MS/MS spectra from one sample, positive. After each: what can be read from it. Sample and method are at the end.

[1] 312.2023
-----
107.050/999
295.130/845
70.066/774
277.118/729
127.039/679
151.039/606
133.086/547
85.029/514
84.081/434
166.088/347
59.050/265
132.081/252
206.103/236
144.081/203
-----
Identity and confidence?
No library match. Formula: undetermined. Small ions: 166.088 C9H12NO2+, 133.086 C6H13O3+, 107.050 C7H7O+, 85.029 C4H5O2+, 84.081 C5H10N+. Often a marker: 133.086 (polyethylene glycol unit), 84.081 (lysine or pipecolate immonium); isomers are possible. RT 3.1 min.

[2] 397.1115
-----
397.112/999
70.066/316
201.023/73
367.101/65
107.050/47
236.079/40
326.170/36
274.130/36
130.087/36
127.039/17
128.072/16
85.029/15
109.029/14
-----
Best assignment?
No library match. Formula: undetermined. Neutral losses: CH2O to 367.101. Small ions: 130.087 C6H12NO2+, 128.072 C6H10NO2+, 127.039 C6H7O3+, 107.050 C7H7O+. RT 3.1 min.

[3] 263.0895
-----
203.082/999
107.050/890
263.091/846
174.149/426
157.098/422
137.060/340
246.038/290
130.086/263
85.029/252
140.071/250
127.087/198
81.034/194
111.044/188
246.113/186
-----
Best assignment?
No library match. Formula: undetermined. Small ions: 157.098 C7H13N2O2+, 140.071 C7H10NO2+, 137.060 C8H9O2+, 127.087 C6H11N2O+, 111.044 C6H7O2+, 107.050 C7H7O+, 85.029 C4H5O2+, 81.034 C5H5O+. RT 3.1 min.

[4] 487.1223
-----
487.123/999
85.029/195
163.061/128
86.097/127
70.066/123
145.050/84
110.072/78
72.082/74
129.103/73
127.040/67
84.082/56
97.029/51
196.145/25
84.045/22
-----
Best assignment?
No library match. Formula: undetermined. Small ions: 163.061 C6H11O5+, 129.103 C6H13N2O+, 127.040 C6H7O3+, 110.072 C5H8N3+, 97.029 C5H5O2+, 86.097 C5H12N+, 85.029 C4H5O2+, 84.082 C5H10N+, 84.045 C4H6NO+, 72.082 C4H10N+. Often a marker: 163.061 (hexose oxonium), 110.072 (histidine immonium), 86.097 (leucine or isoleucine immonium); isomers are possible. RT 3.1 min.

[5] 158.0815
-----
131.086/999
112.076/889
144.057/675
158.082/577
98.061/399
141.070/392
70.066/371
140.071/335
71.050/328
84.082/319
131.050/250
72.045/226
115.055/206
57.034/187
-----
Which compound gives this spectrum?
Likely formula C7H11NO3 ([M+H]+, ion C7H12NO3+). RT 3.1 min.
Annotated peaks: 57.034: C3H5O+ | 70.066: C4H8N+ | 71.050: C4H7O+ | 72.045: C3H6NO+ | 84.082: C5H10N+ | 98.061: C5H8NO+ | 112.076: C6H10NO+ | 140.071: C7H10NO2+ | 158.082: C7H12NO3+ (precursor)

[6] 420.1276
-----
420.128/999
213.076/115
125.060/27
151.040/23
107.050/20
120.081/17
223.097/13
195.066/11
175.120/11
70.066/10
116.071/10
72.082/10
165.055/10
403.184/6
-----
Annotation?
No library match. Formula: undetermined. Small ions: 125.060 C7H9O2+, 120.081 C8H10N+, 116.071 C5H10NO2+, 107.050 C7H7O+, 70.066 C4H8N+. RT 3.1 min.

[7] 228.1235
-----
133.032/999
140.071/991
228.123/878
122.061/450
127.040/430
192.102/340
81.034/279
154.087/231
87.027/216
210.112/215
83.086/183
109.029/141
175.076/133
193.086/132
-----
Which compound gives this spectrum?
Best ion formula, uncertain: C11H18NO4+. RT 3.1 min.
Annotated peaks: 81.034: C5H5O+ | 83.086: C6H11+ | 109.029: C6H5O2+ | 122.061: C7H8NO+ | 127.040: C6H7O3+ | 140.071: C7H10NO2+ | 154.087: C8H12NO2+ | 175.076: C11H11O2+ | 192.102: C11H14NO2+ | 228.123: C11H18NO4+ (precursor)

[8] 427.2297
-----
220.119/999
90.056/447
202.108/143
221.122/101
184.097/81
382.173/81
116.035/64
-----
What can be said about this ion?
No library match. Candidate ion formulas, none certain: C17H35N2O10+, score 0.34. Small ions: 116.035 C4H6NO3+, 90.056 C3H8NO2+. RT 3.2 min.

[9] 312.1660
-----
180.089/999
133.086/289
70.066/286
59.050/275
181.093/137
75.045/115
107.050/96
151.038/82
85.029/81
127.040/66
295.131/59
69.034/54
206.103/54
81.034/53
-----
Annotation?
Best ion formula, uncertain: C12H26NO8+. Another ion of the same compound would help confirm this. RT 3.2 min.
Annotated peaks: 59.050: C3H7O+ | 69.034: C4H5O+ | 75.045: C3H7O2+ | 81.034: C5H5O+ | 85.029: C4H5O2+ | 107.050: C7H7O+ | 127.040: C6H7O3+ | 133.086: C6H13O3+ | 180.089: C6H14NO5+ | 206.103: C8H16NO5+

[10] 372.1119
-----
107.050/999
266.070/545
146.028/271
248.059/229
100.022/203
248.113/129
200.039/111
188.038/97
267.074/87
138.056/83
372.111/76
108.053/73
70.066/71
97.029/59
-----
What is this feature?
Best ion formula, uncertain: C16H22NO7S+. RT 3.2 min.
Annotated peaks: 70.066: C4H8N+ | 97.029: C5H5O2+ | 100.022: C4H6NS+ | 107.050: C7H7O+ | 138.056: C7H8NO2+ | 146.028: C5H8NO2S+ | 188.038: C7H10NO3S+ | 200.039: C8H10NO3S+ | 248.059: C9H14NO5S+ | 248.113: C10H18NO6+ | 266.070: C9H16NO6S+ | 372.111: C16H22NO7S+ (precursor)

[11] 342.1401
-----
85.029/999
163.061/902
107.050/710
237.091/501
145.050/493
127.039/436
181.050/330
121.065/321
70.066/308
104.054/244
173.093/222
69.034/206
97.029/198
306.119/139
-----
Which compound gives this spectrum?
Composition C12H24NO10+; not identified further. A better scan would help confirm this. RT 3.2 min.
Annotated peaks: 69.034: C4H5O+ | 85.029: C4H5O2+ | 97.029: C5H5O2+ | 107.050: C7H7O+ | 121.065: C8H9O+ | 127.039: C6H7O3+ | 145.050: C6H9O4+ | 163.061: C6H11O5+ | 181.050: C9H9O4+

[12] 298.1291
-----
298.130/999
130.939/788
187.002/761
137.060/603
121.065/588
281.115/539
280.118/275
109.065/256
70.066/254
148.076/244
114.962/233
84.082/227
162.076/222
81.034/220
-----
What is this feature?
Best ion formula, uncertain: C14H20NO6+. RT 3.2 min.
Ranked candidates for C14H19NO6 [M+H]+: O=C(O)CCCC(NCCc1ccc(O)c(O)c1)C(=O)O (18%) | something else (82%)
Annotated peaks: 70.066: C4H8N+ | 81.034: C5H5O+ | 84.082: C5H10N+ | 109.065: C7H9O+ | 121.065: C8H9O+ | 137.060: C8H9O2+ | 148.076: C9H10NO+ | 162.076: C6H12NO4+ | 298.130: C14H20NO6+ (precursor)

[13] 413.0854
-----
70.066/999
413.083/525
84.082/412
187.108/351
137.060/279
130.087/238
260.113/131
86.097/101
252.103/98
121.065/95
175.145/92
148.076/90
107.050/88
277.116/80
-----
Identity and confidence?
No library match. Formula: undetermined. Small ions: 137.060 C8H9O2+, 130.087 C6H12NO2+, 121.065 C8H9O+, 107.050 C7H7O+, 86.097 C5H12N+, 84.082 C5H10N+. Often a marker: 84.082 (lysine or pipecolate immonium); isomers are possible. RT 3.2 min.

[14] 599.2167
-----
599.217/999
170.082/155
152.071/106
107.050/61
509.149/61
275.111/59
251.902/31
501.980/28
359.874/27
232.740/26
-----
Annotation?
Composition C22H40NaO17+; not identified further. Another ion of the same compound would help confirm this. RT 3.2 min.

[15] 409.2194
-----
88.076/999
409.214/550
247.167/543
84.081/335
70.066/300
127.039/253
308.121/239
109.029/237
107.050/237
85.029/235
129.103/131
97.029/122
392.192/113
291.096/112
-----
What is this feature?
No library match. Candidate ion formulas, none certain: C17H33N2O9+, score 0.81. Assuming C17H33N2O9+: fragments: 247.167 C11H23N2O4+, 129.103 C6H13N2O+, 127.039 C6H7O3+, 109.029 C6H5O2+, 107.050 C7H7O+, 97.029 C5H5O2+, 88.076 C4H10NO+, 85.029 C4H5O2+, 84.081 C5H10N+, 70.066 C4H8N+. Neutral losses: C6H10O5 to 247.167. RT 3.2 min.

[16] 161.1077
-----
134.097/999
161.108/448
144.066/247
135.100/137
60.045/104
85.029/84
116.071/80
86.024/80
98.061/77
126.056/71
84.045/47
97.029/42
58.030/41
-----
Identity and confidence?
Best ion formula, uncertain: C10H13N2+. RT 3.2 min.
Annotated peaks: 134.097: C9H12N+ | 161.108: C10H13N2+ (precursor)

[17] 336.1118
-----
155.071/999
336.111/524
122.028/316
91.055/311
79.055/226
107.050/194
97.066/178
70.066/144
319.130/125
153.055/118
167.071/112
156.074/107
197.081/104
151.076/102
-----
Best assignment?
Likely formula C13H21NO7S ([M+H]+, ion C13H22NO7S+). RT 3.2 min.
Annotated peaks: 70.066: C4H8N+ | 79.055: C6H7+ | 91.055: C7H7+ | 97.066: C6H9O+ | 107.050: C7H7O+ | 122.028: C3H8NO2S+ | 151.076: C9H11O2+ | 153.055: C8H9O3+ | 155.071: C8H11O3+ | 167.071: C9H11O3+ | 197.081: C10H13O4+ | 336.111: C13H22NO7S+ (precursor)

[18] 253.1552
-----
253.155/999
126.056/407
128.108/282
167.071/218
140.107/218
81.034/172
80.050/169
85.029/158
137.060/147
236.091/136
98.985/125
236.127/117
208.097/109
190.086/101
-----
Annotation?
Best ion formula, uncertain: C13H21N2O3+. RT 3.2 min.
Annotated peaks: 80.050: C5H6N+ | 81.034: C5H5O+ | 85.029: C4H5O2+ | 126.056: C6H8NO2+ | 128.108: C7H14NO+ | 137.060: C8H9O2+ | 140.107: C8H14NO+ | 167.071: C9H11O3+ | 208.097: C11H14NO3+ | 253.155: C13H21N2O3+ (precursor)

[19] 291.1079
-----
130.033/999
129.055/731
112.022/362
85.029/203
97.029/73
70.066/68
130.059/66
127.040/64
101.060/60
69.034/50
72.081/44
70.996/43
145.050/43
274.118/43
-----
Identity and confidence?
Best ion formula, uncertain: C12H19O8+. Much of the strong signal is not assigned to this ion. RT 3.2 min.

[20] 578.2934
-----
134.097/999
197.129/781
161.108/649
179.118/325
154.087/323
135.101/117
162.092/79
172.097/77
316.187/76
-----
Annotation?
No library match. Candidate ion formulas, none certain: C25H44N3O12+, score 0.50. Small ions: 172.097 C8H14NO3+, 162.092 C10H12NO+, 161.108 C10H13N2+, 154.087 C8H12NO2+, 134.097 C9H12N+. RT 3.2 min.

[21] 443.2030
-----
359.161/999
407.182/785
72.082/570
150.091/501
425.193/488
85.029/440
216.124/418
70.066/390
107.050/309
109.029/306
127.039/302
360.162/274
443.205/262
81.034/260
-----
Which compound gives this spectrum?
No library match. Formula: undetermined. Neutral losses: H2O to 425.193, 2 H2O to 407.182. Small ions: 127.039 C6H7O3+, 109.029 C6H5O2+, 107.050 C7H7O+, 85.029 C4H5O2+, 81.034 C5H5O+, 72.082 C4H10N+. RT 3.2 min.

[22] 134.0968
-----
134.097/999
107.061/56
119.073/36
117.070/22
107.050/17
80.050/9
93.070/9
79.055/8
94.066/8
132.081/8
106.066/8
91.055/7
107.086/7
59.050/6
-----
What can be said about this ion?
Composition C9H12N+; not identified further. RT 3.2 min.
Annotated peaks: 79.055: C6H7+ | 80.050: C5H6N+ | 91.055: C7H7+ | 93.070: C7H9+ | 94.066: C6H8N+ | 106.066: C7H8N+ | 107.086: C8H11+ | 117.070: C9H9+ | 119.073: C8H9N+• | 134.097: C9H12N+ (precursor)

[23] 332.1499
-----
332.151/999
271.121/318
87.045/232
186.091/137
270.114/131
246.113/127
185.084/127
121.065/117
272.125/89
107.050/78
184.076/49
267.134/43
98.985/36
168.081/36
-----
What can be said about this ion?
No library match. Formula: undetermined. Neutral losses: C6H10O4 to 186.091. Small ions: 121.065 C8H9O+, 107.050 C7H7O+, 87.045 C4H7O2+. RT 3.2 min.

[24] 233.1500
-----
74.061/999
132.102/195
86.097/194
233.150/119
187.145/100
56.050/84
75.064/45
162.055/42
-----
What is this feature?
Likely formula C10H20N2O4 ([M+H]+, ion C10H21N2O4+). Class: Carboxylic acids and derivatives. RT 3.2 min.
Ranked candidates for C10H20N2O4 [M+H]+: Threonylleucine, CC(C)CC(NC(=O)C(N)C(C)O)C(=O)O (30%) | Thr-Ile, CCC(C)C(NC(=O)C(N)C(C)O)C(=O)O (10%) | something else (60%)
Annotated peaks: 56.050: C3H6N+ | 74.061: C3H8NO+ | 86.097: C5H12N+ | 132.102: C6H14NO2+ | 187.145: C9H19N2O2+ | 233.150: C10H21N2O4+ (precursor)

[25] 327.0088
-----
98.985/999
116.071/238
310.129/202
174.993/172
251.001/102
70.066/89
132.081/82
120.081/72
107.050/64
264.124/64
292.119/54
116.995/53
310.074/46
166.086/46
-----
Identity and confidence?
Best ion formula, uncertain: C9H19Cl3O4P+. This spectrum alone may not be enough to confirm it. RT 3.2 min.

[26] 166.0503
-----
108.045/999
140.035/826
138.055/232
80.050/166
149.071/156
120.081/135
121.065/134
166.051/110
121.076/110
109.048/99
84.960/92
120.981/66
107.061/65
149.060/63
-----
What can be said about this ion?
Likely formula C8H7NO3 ([M+H]+, ion C8H8NO3+). RT 3.2 min.
Annotated peaks: 80.050: C5H6N+ | 108.045: C6H6NO+ | 138.055: C7H8NO2+ | 140.035: C6H6NO3+ | 166.051: C8H8NO3+ (precursor)

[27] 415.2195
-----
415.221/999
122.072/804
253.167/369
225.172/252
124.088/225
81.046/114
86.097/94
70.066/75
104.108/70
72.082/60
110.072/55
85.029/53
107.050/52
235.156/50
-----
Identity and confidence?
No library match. Candidate ion formulas, none certain: C18H31N4O7+, score 0.25. Neutral losses: C6H10O5 to 253.167. Small ions: 124.088 C6H10N3+, 122.072 C6H8N3+, 110.072 C5H8N3+, 107.050 C7H7O+, 104.108 C5H14NO+, 86.097 C5H12N+, 85.029 C4H5O2+, 81.046 C4H5N2+, 70.066 C4H8N+. RT 3.2 min.

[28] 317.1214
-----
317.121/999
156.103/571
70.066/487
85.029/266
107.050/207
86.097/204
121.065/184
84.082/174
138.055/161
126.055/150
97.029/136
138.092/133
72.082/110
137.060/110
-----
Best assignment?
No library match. Formula: undetermined. Small ions: 156.103 C8H14NO2+, 138.092 C8H12NO+, 138.055 C7H8NO2+, 126.055 C6H8NO2+, 121.065 C8H9O+, 107.050 C7H7O+, 97.029 C5H5O2+, 86.097 C5H12N+, 85.029 C4H5O2+, 84.082 C5H10N+, 72.082 C4H10N+. Often a marker: 86.097 (leucine or isoleucine immonium), 84.082 (lysine or pipecolate immonium); isomers are possible. RT 3.3 min.

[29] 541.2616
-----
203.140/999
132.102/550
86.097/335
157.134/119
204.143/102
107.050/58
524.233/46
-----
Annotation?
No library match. Candidate ion formulas, none certain: C23H45N2O8S2+, score 0.11. Small ions: 132.102 C6H14NO2+, 107.050 C7H7O+, 86.097 C5H12N+. Often a marker: 86.097 (leucine or isoleucine immonium); isomers are possible. RT 3.3 min.

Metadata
Species: Cyrtopodium glutiniferum
Mass spectrometer: Q Exactive Plus
Preparation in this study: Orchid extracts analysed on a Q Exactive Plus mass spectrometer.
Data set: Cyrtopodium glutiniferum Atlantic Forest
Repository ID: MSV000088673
